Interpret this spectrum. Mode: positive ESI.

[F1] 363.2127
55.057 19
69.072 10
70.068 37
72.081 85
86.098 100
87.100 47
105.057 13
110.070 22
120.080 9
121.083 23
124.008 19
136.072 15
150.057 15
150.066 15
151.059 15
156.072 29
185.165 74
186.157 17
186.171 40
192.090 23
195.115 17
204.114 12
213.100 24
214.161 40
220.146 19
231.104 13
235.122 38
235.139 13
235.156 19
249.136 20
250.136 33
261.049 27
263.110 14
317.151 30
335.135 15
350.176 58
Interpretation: Best ion formula, uncertain: C16H32N3O4S+. The selected precursor is its M+1 isotope peak. Retention 7.7 min.

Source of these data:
Source given for the study: vinegar
MS platform: Agilent 5977B,  TripleTOF5600
Material: commercial vinegar
Dataset: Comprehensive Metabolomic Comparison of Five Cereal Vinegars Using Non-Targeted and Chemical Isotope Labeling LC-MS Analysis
